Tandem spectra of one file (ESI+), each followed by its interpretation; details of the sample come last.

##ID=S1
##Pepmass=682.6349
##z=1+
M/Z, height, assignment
57.0705, 107, C4H9+
59.0497, 161, C3H7O+
60.0450, 420, C2H6NO+
81.0702, 125, C6H9+
83.0857, 92, C6H11+
95.0858, 98, C7H11+
224.2378, 139, C15H30N+
236.2378, 999, C16H30N+
237.2411, 164, 
254.2485, 197, C16H32NO+
264.2692, 443, C18H34N+
265.2728, 93, 
282.2798, 309, C18H36NO+
300.2897, 97, C18H38NO2+
Result: A weak lead: Cer 42:1;O4, C42H83NO5, [M+H]+. tR 7.2 min.

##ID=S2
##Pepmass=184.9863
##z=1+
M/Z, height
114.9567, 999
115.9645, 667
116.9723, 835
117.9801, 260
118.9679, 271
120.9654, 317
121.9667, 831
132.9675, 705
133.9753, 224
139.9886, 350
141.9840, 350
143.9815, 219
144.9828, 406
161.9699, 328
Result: Reads as inorganic or metal-containing ion. tR 7.2 min.

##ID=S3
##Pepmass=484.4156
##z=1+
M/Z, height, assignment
58.0293, 82, C2H4NO+
60.0450, 40, 
67.0547, 70, C5H7+
70.0656, 125, C4H8N+
84.0810, 999, C5H10N+
85.0844, 52, 
86.0603, 103, C4H8NO+
95.0857, 53, C7H11+
109.1016, 51, C8H13+
112.1125, 74, C7H14N+
123.1173, 35, 
426.3740, 130, C29H48NO+
427.3772, 53, 
484.4157, 216, precursor
Result: Tentative composition C32H54NO2+. tR 7.2 min.

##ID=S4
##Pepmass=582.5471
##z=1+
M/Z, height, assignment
60.0449, 999, C2H6NO+
69.0703, 106, C5H9+
81.0702, 124, C6H9+
83.0858, 105, C6H11+
95.0857, 134, C7H11+
264.2691, 438, C18H34N+
265.2531, 138, C18H33O+
265.2723, 84, 
282.2797, 572, C18H36NO+
283.2830, 112, 
300.2902, 360, C18H38NO2+
318.3007, 119, C18H40NO3+
564.5358, 339, C36H70NO3+
565.5391, 150, 
Result: A weak lead: Cer 36:1;O3, C36H71NO4, [M+H]+. tR 7.2 min.

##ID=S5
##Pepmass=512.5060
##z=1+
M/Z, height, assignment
60.0449, 358, C2H6NO+
67.0547, 125, C5H7+
81.0702, 167, C6H9+
83.0858, 115, C6H11+
95.0857, 238, C7H11+
109.1016, 123, C8H13+
228.2326, 105, C14H30NO+
238.2534, 356, C16H32N+
256.2640, 999, C16H34NO+
257.2674, 183, 
274.2745, 108, C16H36NO2+
284.2953, 160, C18H38NO+
494.4941, 952, C32H64NO2+
495.4974, 366, 
Result: A weak lead: Cer 32:0;O2, C32H65NO3, [M+H]+. tR 7.2 min.

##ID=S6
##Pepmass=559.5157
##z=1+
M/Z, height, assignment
57.0704, 27, C4H9+
60.0449, 220, C2H6NO+
95.0858, 30, C7H11+
264.2692, 31, C18H34N+
265.2726, 48, 
278.2847, 39, C19H36N+
282.2797, 38, C18H36NO+
283.2834, 59, 
284.2863, 32, 
301.2935, 36, 
430.3811, 46, 
540.5287, 90, 
541.5326, 57, 
559.5184, 999, precursor
Result: Ion C34H68N2NaO2+, likely [M+Na]+ of C34H68N2O2; structure open. This ion alone may not settle the call. tR 7.2 min.

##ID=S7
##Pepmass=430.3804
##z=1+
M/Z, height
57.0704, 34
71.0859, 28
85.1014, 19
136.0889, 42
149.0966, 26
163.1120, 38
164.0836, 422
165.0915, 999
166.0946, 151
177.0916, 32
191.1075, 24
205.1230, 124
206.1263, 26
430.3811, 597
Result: No formula scored well. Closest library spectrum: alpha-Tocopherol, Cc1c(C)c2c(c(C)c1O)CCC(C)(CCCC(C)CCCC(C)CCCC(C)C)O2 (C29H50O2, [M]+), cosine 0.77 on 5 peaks; too weak to name it. tR 7.2 min.

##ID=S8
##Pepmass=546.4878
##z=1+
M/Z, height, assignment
57.0704, 15, 
60.0450, 12, 
67.0547, 15, 
69.0702, 17, C5H9+
81.0702, 58, C6H9+
95.0857, 48, C7H11+
109.1016, 38, C8H13+
250.2542, 18, C17H32N+
252.2690, 49, C17H34N+
264.2690, 398, C18H34N+
265.2726, 46, 
282.2794, 45, C18H36NO+
292.3001, 62, C20H38N+
546.4884, 999, precursor
Result: A weak lead: Cer 33:1;O2, C33H65NO3, [M+Na]+. This ion alone may not settle the call. tR 7.3 min.

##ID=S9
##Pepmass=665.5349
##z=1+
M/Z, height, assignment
57.0705, 54, C4H9+
60.0449, 44, 
69.0703, 37, C5H9+
71.0859, 41, C5H11+
81.0702, 55, C6H9+
83.0858, 42, C6H11+
95.0857, 70, C7H11+
109.1016, 39, C8H13+
115.0370, 99, C3H8NaO3+
171.0144, 98, 
264.2691, 88, 
325.2355, 163, C17H34NaO4+
524.4781, 85, 
665.5339, 999, precursor
Result: Tentative composition C38H74NaO7+. A better scan would help confirm this. tR 7.3 min.

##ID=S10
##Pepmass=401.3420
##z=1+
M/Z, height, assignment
69.0703, 75, C5H9+
81.0702, 212, C6H9+
83.0858, 87, C6H11+
95.0857, 248, C7H11+
107.0858, 67, C8H11+
109.1016, 128, C8H13+
145.1018, 69, C11H13+
147.1173, 71, C11H15+
157.1015, 71, C12H13+
159.1171, 101, C12H15+
175.1124, 92, C12H15O+
365.3211, 99, C27H41+
383.3316, 155, C27H43O+
401.3421, 999, precursor
Result: Likely 7-Oxocholesterol, CC(C)CCCC(C)C1CCC2C3C(=O)C=C4CC(O)CCC4(C)C3CCC12C or a close isomer (C27H44O2, [M+H]+). tR 7.3 min.
Ranked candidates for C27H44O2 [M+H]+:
0.45 7-Oxocholesterol, CC(C)CCCC(C)C1CCC2C3C(=O)C=C4CC(O)CCC4(C)C3CCC12C
0.06 CC(C)CCCC(C)C1CCC2C3C(=O)C4OC45CCCCC5(C)C3CCC12C
0.04 7-Dehydrocholesterol 5,6-oxide, CC(C)CCCC(C)C1CCC2C3=CC4OC45CC(O)CCC5(C)C3CCC21C
0.45 other

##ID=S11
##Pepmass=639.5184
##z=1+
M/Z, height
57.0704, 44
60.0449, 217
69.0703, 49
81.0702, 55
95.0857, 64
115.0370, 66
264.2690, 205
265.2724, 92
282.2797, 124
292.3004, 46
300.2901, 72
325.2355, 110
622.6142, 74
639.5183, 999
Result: By mass alone: 95.0857 C7H11+, 81.0702 C6H9+, 69.0703 C5H9+, 60.0449 C2H6NO+, 57.0704 C4H9+. No formula scored well. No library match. tR 7.3 min.

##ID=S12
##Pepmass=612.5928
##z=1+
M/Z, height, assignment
57.0705, 140, C4H9+
60.0450, 999, C2H6NO+
81.0702, 142, C6H9+
83.0858, 111, C6H11+
95.0857, 173, C7H11+
109.1016, 107, C8H13+
115.0871, 130, 
264.2691, 385, C18H34N+
282.2798, 438, C18H36NO+
300.2906, 289, C18H38NO2+
312.3268, 136, C20H42NO+
318.3009, 111, C18H40NO3+
594.5828, 320, C38H76NO3+
595.5865, 160, 
Result: A weak lead: Cer 38:0;O3, C38H77NO4, [M+H]+. tR 7.3 min.

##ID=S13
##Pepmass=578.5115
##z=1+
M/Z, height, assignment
60.0449, 56, C2H6NO+
81.0702, 61, C6H9+
95.0857, 68, C7H11+
184.0738, 53, 
250.2536, 68, C17H32N+
264.2691, 242, C18H34N+
266.2849, 110, C18H36N+
278.2848, 886, C19H36N+
282.2796, 59, C18H36NO+
292.3004, 120, C20H38N+
296.2953, 91, C19H38NO+
298.2744, 62, C18H36NO2+
310.3110, 57, C20H40NO+
578.5129, 999, precursor
Result: A weak lead: Cer 34:0;O3, C34H69NO4, [M+Na]+. This ion alone may not settle the call. tR 7.3 min.

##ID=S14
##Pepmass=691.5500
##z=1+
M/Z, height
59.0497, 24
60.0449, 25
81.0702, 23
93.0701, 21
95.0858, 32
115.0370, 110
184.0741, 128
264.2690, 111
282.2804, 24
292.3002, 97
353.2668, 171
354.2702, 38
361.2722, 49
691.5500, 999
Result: By mass alone: 95.0858 C7H11+, 93.0701 C7H9+, 81.0702 C6H9+, 60.0449 C2H6NO+, 59.0497 C3H7O+. No formula scored well. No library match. tR 7.3 min.

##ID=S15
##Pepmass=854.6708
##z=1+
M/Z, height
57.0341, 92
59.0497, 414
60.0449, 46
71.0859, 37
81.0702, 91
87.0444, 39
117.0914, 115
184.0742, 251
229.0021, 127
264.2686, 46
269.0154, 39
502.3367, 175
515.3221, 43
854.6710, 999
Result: By mass alone: 117.0914 C6H13O2+, 87.0444 C4H7O2+, 81.0702 C6H9+, 71.0859 C5H11+, 60.0449 C2H6NO+, 59.0497 C3H7O+, 57.0341 C3H5O+. No formula scored well. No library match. tR 7.4 min.

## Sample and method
Organism or sample type: Mus musculus
Acquired on: Q-Exactive
Preparation in this study: Fecal extracts analysed on Vanquish UHPLC with Q Exactive MS, Kinetex C18 column (50x2 mm, 1.7 um); features detected with MZmine 4.2 and feature-based molecular networking.
Study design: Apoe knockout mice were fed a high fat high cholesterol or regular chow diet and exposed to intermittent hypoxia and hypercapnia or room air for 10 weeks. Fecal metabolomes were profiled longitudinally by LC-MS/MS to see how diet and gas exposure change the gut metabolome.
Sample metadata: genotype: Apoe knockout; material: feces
Data set: ApoEKO IHC mousegut
